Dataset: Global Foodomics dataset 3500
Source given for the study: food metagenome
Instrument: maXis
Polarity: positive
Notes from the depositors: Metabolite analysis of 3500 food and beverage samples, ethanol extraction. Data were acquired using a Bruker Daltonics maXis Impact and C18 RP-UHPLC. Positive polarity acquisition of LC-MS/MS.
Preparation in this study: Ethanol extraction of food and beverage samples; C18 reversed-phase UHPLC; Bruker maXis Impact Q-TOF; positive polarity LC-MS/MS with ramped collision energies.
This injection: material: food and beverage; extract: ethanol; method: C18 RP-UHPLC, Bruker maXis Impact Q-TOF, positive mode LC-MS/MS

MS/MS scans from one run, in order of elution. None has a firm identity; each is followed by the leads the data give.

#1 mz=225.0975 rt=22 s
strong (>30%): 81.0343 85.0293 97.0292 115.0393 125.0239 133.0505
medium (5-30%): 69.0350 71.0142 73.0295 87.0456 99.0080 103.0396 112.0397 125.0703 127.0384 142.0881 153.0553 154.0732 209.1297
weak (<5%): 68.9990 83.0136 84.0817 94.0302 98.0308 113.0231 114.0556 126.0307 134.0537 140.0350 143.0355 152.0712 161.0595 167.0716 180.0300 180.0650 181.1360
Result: Best ion formula, uncertain: C8H17O7+. A better scan would help confirm this.
Peak assignments: 153.0553: C8H9O3+; 133.0505: C5H9O4+; 127.0384: C6H7O3+; 125.0239: C6H5O3+; 115.0393: C5H7O3+; 103.0396: C4H7O3+; 99.0080: C4H3O3+; 97.0292: C5H5O2+; 85.0293: C4H5O2+; 81.0343: C5H5O+; 73.0295: C3H5O2+

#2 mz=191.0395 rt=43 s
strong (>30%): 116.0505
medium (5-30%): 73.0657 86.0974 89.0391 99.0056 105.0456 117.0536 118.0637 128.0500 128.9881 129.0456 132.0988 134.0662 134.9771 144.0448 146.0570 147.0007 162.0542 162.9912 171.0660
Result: Small ions: 128.0500 C9H6N+, 89.0391 C7H5+. No formula scored well. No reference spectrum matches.

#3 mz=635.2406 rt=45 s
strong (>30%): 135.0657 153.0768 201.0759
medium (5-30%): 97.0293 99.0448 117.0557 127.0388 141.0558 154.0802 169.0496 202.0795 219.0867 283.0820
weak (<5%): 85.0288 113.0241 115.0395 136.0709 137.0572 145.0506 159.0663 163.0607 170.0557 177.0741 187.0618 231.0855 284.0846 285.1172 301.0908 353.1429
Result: Best ion formula, uncertain: C24H43O19+.
Peak assignments: 283.0820: C13H15O7+; 219.0867: C9H15O6+; 201.0759: C9H13O5+; 169.0496: C8H9O4+; 153.0768: C5H13O5+; 145.0506: C6H9O4+; 141.0558: C7H9O3+; 135.0657: C5H11O4+; 127.0388: C6H7O3+; 117.0557: C5H9O3+; 99.0448: C5H7O2+; 97.0293: C5H5O2+

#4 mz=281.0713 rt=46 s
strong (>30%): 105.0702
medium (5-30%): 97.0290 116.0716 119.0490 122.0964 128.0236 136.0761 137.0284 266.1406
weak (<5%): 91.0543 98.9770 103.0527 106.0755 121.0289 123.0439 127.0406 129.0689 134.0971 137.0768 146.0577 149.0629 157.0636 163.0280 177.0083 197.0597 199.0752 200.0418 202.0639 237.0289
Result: Small ions: 136.0761 C8H10NO+, 122.0964 C8H12N+, 97.0290 C5H5O2+. No formula scored well. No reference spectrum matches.

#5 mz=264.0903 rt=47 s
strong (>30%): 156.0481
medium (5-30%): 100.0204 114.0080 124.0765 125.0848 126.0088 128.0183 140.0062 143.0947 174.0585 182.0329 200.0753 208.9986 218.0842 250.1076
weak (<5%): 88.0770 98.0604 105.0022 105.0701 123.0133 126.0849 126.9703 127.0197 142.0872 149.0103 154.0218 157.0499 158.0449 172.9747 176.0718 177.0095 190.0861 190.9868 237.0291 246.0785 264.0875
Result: Neutral losses: CH2O2 to 218.0842. Ranked ion formulas (unconfirmed): C10H18NO5S+, score 0.47. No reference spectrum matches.

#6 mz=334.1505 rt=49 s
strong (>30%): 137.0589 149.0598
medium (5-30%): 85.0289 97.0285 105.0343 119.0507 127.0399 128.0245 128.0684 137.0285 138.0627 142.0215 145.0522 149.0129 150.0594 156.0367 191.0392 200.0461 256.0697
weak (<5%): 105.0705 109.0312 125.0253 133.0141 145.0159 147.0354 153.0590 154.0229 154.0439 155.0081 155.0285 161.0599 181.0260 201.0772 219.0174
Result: [M+NH4]+ of C14H20O8; a weak lead is 2-Hydroxy-4-(2-hydroxyethyl)phenyl-beta-D-glucopyranoside, OCCc1ccc(OC2OC(CO)C(O)C(O)C2O)c(O)c1 or something close to it. A better scan would help confirm this.
Possible structures for C14H20O8 [M+NH4]+ (probability): 2-Hydroxy-4-(2-hydroxyethyl)phenyl-beta-D-glucopyranoside, OCCc1ccc(OC2OC(CO)C(O)C(O)C2O)c(O)c1: 0.10; Hydroxytyrosol 1-O-glucoside, OCC1OC(OCCc2ccc(O)c(O)c2)C(O)C(O)C1O: 0.07; Cimidahurinine, OCCc1ccc(O)c(OC2OC(CO)C(O)C(O)C2O)c1: 0.05; other: 0.78
Peak assignments: 149.0598: C9H9O2+; 137.0589: C8H9O2+; 127.0399: C6H7O3+; 105.0705: C8H9+; 105.0343: C7H5O+; 97.0285: C5H5O2+; 85.0289: C4H5O2+

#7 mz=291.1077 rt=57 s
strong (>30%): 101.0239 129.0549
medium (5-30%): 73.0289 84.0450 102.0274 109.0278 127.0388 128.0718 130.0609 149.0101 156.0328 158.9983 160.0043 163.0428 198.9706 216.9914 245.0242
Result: C12H19O8+; most likely C12H18O8 as [M+H]+. No structure assigned. A better scan would help confirm this.
Possible structures for C12H18O8 [M+H]+ (probability): 2,5-dimethyl-4-hydroxy-3(2H)-furanone beta-glucopyranoside, CC1=C(OC2OC(CO)C(O)C(O)C2O)C(=O)C(C)O1: 0.40; CC1=C(OC2OC(CO)C(O)C(O)C2O)C(=O)OC1C: 0.06; CC1=C(OC2OC(CO)C(O)C(O)C2O)OC(C)C1=O: 0.03; other: 0.51
Peak assignments: 129.0549: C6H9O3+; 127.0388: C6H7O3+; 109.0278: C6H5O2+; 101.0239: C4H5O3+; 73.0289: C3H5O2+

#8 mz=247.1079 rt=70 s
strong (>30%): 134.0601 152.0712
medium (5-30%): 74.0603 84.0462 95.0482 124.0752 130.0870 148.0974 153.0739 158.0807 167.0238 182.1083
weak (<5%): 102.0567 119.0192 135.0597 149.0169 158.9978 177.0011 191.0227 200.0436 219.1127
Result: C13H15N2O3+; most likely C13H14N2O3 as [M+H]+. No structure assigned.
Peak assignments: 158.0807: C7H12NO3+; 152.0712: C8H10NO2+; 134.0601: C8H8NO+; 124.0752: C7H10NO+; 74.0603: C3H8NO+

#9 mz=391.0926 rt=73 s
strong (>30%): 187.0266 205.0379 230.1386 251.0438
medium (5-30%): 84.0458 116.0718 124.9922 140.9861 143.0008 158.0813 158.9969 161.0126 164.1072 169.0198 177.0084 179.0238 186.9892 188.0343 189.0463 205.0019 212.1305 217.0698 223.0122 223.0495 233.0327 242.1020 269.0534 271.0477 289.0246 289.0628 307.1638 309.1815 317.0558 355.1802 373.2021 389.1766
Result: Small ions: 164.1072 C10H14NO+, 158.0813 C7H12NO3+. No formula scored well. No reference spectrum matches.

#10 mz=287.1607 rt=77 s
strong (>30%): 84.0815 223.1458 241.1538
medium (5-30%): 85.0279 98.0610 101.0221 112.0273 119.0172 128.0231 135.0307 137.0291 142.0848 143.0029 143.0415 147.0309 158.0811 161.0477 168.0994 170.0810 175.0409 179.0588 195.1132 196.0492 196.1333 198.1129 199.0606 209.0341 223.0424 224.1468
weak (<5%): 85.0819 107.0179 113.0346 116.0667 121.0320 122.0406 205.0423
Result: Best ion formula, uncertain: C13H23N2O5+. This spectrum alone may not be enough to confirm it.

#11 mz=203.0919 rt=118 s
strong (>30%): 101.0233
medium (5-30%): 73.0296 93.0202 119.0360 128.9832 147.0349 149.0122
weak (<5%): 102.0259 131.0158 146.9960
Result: C9H15O5+; most likely C9H14O5 as [M+H]+. No structure assigned.
Possible structures for C9H14O5 [M+H]+ (probability): diethyl 2-oxopentanedioate, CCOC(=O)CCC(=O)C(=O)OCC: 0.16; other: 0.84
Peak assignments: 101.0233: C4H5O3+

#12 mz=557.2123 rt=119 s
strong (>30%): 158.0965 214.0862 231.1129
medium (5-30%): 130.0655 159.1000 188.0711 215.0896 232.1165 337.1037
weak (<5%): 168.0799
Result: Small ions: 158.0965 C11H12N+, 130.0655 C9H8N+. No formula scored well. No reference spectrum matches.

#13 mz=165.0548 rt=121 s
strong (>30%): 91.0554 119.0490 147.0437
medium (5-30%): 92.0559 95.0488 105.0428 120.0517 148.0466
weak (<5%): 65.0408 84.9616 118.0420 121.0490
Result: The ion is C9H9O3+. This ion alone may not settle the call.
Peak assignments: 147.0437: C9H7O2+; 119.0490: C8H7O+; 95.0488: C6H7O+

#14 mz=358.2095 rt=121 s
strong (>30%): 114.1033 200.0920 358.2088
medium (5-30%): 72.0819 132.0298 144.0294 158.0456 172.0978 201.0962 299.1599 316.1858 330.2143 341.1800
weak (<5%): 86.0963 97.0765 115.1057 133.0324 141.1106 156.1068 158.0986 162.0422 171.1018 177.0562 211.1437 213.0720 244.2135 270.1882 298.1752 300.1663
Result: Likely CC(C)CC(NC(=O)C1OC1C(=O)O)C(=O)NCCCCNC(=N)N or a close isomer (C15H27N5O5, [M+H]+). Class: Epoxides.
Possible structures for C15H27N5O5 [M+H]+ (probability): CC(C)CC(NC(=O)C1OC1C(=O)O)C(=O)NCCCCNC(=N)N: 0.80; CC(C)CC(NC(=O)C1OC1C(=O)O)C(=O)NCCCCN=CNN: 0.09; other: 0.11
Peak assignments: 358.2088: C15H28N5O5+ (precursor); 330.2143: C14H28N5O4+; 299.1599: C14H23N2O5+; 244.2135: C11H26N5O+; 200.0920: C9H14NO4+; 172.0978: C8H14NO3+; 144.0294: C5H6NO4+; 114.1033: C5H12N3+; 97.0765: C5H9N2+

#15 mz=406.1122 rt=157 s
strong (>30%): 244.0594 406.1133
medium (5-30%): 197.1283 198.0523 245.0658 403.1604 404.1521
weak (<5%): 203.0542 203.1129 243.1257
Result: C17H21NNaO9+; most likely C17H21NO9 as [M+Na]+. No structure assigned.

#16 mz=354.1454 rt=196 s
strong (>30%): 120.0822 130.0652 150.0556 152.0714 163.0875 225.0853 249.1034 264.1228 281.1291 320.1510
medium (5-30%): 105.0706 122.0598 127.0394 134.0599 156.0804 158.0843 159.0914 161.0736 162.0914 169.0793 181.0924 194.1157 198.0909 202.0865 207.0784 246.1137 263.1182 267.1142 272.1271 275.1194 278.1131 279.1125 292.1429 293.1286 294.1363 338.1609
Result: C19H20N3O4+; most likely C19H19N3O4 as [M+H]+. No structure assigned.
Possible structures for C19H19N3O4 [M+H]+ (probability): Cc1ncc(CO)c(C2NC(C(=O)O)Cc3c2[nH]c2ccccc32)c1O: 0.46; Cc1ncc(CO)c(C=NC(Cc2c[nH]c3ccccc23)C(=O)O)c1O: 0.09; O=C(O)C1=CC(=CC=NC(Cc2c[nH]c3ccccc23)C(=O)O)CCN1: 0.03; other: 0.42
Peak assignments: 293.1286: C18H17N2O2+; 281.1291: C17H17N2O2+; 279.1125: C17H15N2O2+; 278.1131: C13H16N3O4+; 263.1182: C17H15N2O+; 249.1034: C16H13N2O+; 246.1137: C14H16NO3+; 207.0784: C13H9N3+•; 202.0865: C12H12NO2+; 198.0909: C13H12NO+; 163.0875: C9H11N2O+; 162.0914: C10H12NO+; 159.0914: C10H11N2+; 158.0843: C10H10N2+•; 156.0804: C11H10N+; 152.0714: C8H10NO2+; 150.0556: C8H8NO2+; 134.0599: C8H8NO+; 130.0652: C9H8N+; 127.0394: C6H7O3+; 122.0598: C7H8NO+; 105.0706: C8H9+
